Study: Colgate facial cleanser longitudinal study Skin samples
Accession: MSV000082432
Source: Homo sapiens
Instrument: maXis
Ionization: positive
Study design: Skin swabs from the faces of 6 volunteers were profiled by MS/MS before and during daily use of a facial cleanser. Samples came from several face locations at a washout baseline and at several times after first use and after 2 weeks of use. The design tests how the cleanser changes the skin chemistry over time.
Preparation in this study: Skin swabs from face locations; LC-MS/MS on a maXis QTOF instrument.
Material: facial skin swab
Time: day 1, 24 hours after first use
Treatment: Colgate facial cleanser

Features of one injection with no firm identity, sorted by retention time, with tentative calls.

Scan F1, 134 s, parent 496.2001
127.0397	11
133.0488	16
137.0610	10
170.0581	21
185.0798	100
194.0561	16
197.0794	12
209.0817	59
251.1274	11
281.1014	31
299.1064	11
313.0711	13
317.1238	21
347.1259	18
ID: Tentatively Kelampayoside A, COc1cc(OC2OC(COC3OCC(O)(CO)C3O)C(O)C(O)C2O)cc(OC)c1OC or a related isomer (C20H30O13, [M+NH4]+).
Ranked candidates for C20H30O13 [M+NH4]+: 0.14 COc1cc(OC2OC(COC3OCC(O)C(O)C3O)C(O)C(O)C2O)cc(OC)c1OC | 0.11 COc1cc(OC2OC(COC3OC(CO)C(O)C3O)C(O)C(O)C2O)cc(OC)c1OC | 0.11 Kelampayoside A, COc1cc(OC2OC(COC3OCC(O)(CO)C3O)C(O)C(O)C2O)cc(OC)c1OC | 0.64 other
Fragment ions: m/z 317.1238 C14H21O8+ | m/z 251.1274 C14H19O4+ | m/z 209.0817 C11H13O4+ | m/z 197.0794 C10H13O4+ | m/z 185.0798 C9H13O4+ | m/z 133.0488 C5H9O4+ | m/z 127.0397 C6H7O3+

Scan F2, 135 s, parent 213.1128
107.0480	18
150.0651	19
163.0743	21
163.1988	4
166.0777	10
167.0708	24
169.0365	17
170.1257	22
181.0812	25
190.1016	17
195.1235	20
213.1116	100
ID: The ion is C11H17O4+. A better scan would help confirm this.

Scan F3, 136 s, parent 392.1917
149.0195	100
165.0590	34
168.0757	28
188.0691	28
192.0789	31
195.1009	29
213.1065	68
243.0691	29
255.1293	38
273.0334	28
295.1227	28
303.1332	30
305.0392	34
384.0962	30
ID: No confident match or formula.

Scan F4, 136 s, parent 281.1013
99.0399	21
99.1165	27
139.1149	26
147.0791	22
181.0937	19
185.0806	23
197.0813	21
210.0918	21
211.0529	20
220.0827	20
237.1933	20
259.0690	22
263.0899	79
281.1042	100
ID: Best ion formula, uncertain: C14H17O6+. May be an in-source fragment.

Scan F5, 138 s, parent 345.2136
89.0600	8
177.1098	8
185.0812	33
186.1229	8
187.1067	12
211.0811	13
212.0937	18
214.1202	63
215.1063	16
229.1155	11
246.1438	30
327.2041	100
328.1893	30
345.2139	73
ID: C15H29N4O5+; most likely C15H28N4O5 as [M+H]+. No structure assigned. A better scan would help confirm this.
Fragment ions: m/z 345.2139 C15H29N4O5+ (precursor) | m/z 327.2041 C15H27N4O4+ (loss of H2O) | m/z 246.1438 C10H20N3O4+ (loss of C5H9NO) | m/z 187.1067 C8H15N2O3+ | m/z 186.1229 C8H16N3O2+ | m/z 89.0600 C4H9O2+

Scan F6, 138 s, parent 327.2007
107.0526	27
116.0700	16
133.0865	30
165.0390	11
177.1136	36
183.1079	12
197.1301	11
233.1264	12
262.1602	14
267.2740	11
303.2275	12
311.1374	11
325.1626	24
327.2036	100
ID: Best ion formula, uncertain: C14H31O8+.

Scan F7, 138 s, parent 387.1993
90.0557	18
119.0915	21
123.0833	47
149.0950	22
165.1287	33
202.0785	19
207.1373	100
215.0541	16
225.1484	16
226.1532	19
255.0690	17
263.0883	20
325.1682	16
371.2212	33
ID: The ion is C19H31O8+. A better scan would help confirm this. Much of the strong signal is not assigned to this ion.

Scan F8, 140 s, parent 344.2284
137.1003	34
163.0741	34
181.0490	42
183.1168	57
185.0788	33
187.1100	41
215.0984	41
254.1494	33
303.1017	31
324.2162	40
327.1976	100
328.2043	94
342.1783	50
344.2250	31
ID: Best ion formula, uncertain: C14H34NO8+. A better scan would help confirm this. Much of the strong signal is not assigned to this ion.

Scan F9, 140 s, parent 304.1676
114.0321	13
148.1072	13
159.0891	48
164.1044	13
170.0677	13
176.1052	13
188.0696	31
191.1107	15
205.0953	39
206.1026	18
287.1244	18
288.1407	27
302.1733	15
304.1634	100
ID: The ion is C16H22N3O3+. A better scan would help confirm this.

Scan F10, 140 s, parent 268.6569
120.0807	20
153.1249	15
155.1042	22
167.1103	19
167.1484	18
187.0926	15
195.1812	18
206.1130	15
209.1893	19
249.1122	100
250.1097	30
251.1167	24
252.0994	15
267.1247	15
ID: Not annotated.

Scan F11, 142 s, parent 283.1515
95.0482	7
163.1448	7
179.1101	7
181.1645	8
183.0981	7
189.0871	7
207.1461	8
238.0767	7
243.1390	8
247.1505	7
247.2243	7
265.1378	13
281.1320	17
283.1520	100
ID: Best ion formula, uncertain: C15H23O5+. A better scan would help confirm this.

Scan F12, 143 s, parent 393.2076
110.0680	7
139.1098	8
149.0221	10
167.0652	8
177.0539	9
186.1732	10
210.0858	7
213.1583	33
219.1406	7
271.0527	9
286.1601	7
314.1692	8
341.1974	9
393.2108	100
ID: Best ion formula, uncertain: C16H34NaO9+. This ion alone may not settle the call.

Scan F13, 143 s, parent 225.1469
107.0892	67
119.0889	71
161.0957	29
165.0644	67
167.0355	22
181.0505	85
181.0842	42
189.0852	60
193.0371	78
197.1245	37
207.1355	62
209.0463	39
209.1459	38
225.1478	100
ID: The ion is C13H21O3+. A better scan would help confirm this.

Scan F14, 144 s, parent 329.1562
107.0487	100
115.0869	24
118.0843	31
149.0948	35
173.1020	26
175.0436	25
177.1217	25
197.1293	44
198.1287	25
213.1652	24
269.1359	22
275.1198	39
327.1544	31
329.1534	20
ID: Best ion formula, uncertain: C16H25O7+. A better scan would help confirm this. Much of the strong signal is not assigned to this ion.

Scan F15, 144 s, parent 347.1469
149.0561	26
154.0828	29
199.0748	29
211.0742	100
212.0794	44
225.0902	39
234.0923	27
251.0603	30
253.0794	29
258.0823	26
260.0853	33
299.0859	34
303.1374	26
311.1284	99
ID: Best ion formula, uncertain: C19H23O6+. A better scan would help confirm this. Much of the strong signal is not assigned to this ion.

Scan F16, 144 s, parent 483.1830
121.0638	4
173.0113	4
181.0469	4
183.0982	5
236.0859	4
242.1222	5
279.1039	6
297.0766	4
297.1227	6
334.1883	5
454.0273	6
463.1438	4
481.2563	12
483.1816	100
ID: Best ion formula, uncertain: C21H32NaO11+. This ion alone may not settle the call.

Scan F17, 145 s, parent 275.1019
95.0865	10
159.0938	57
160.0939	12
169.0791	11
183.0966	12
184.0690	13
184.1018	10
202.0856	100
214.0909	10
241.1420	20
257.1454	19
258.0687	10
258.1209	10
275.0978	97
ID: Small ions: 95.0865 C7H11+.

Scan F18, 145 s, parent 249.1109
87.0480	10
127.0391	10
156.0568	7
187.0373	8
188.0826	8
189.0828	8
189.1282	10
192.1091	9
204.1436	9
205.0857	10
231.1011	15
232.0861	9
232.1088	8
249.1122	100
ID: Best ion formula, uncertain: C14H17O4+. A better scan would help confirm this.

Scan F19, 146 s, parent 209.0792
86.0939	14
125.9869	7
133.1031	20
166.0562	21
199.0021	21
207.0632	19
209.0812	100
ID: Best ion formula, uncertain: C11H13O4+. A better scan would help confirm this.

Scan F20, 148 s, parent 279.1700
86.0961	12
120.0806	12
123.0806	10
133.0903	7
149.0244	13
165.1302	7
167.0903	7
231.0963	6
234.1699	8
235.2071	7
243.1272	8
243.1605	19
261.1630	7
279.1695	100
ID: Best ion formula, uncertain: C15H23N2O3+.

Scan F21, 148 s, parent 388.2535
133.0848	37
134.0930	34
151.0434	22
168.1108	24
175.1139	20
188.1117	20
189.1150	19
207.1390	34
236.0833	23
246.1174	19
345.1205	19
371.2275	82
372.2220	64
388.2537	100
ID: Best ion formula, uncertain: C16H38NO9+. This ion alone may not settle the call.

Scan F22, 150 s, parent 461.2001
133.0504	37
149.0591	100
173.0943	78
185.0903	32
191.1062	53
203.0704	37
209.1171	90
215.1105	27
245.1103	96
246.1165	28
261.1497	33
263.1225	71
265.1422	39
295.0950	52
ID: The ion is C21H33O11+. A better scan would help confirm this. Much of the strong signal is not assigned to this ion.

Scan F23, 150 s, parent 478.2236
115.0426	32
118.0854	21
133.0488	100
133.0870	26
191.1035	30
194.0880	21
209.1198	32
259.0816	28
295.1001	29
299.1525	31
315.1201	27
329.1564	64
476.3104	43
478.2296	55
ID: The ion is C21H36NO11+. A better scan would help confirm this.

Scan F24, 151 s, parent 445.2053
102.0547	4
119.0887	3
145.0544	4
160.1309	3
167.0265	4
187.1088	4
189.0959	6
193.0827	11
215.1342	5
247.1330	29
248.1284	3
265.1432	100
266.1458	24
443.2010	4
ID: [M+H]+ of C21H32O10; probably dihydrophaseic acid 4-O-glucoside, CC(C=CC1(O)C2(C)COC1(C)CC(OC1OC(CO)C(O)C(O)C1O)C2)=CC(=O)O or a near isomer. A better scan would help confirm this.
Ranked candidates for C21H32O10 [M+H]+: 0.74 dihydrophaseic acid 4-O-glucoside, CC(C=CC1(O)C2(C)COC1(C)CC(OC1OC(CO)C(O)C(O)C1O)C2)=CC(=O)O | 0.26 other
Fragment ions: m/z 265.1432 C15H21O4+ | m/z 247.1330 C15H19O3+

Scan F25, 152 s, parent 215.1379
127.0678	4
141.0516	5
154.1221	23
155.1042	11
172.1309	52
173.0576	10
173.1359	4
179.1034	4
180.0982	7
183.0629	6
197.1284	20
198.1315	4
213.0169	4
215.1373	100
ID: The ion is C10H19N2O3+. A better scan would help confirm this.

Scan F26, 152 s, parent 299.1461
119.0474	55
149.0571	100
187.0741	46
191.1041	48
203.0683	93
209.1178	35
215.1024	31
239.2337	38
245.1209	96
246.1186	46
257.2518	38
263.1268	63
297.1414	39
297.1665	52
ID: Best ion formula, uncertain: C15H23O6+. A better scan would help confirm this. Much of the strong signal is not assigned to this ion.

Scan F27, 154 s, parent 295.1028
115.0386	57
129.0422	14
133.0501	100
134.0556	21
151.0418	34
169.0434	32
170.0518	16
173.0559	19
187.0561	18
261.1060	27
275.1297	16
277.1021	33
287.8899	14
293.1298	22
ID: Mass differences fit C6H10O5 to 133.0501, C6H12O6 to 115.0386. Small ions: 115.0386 C5H7O3+. Tentative formulas, best first: C12H15N4O5+, score 0.09.

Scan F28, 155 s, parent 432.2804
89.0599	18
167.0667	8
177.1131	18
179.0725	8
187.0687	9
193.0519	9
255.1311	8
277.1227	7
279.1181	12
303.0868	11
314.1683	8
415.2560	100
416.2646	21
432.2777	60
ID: Best ion formula, uncertain: C18H42NO10+. This ion alone may not settle the call.
Fragment ions: m/z 432.2777 C18H42NO10+ (precursor) | m/z 415.2560 C18H39O10+ (loss of NH3) | m/z 177.1131 C8H17O4+ | m/z 89.0599 C4H9O2+

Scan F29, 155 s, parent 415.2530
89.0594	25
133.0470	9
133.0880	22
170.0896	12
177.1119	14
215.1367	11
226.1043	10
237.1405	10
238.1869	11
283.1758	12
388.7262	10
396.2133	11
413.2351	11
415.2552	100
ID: The ion is C18H39O10+. A better scan would help confirm this.
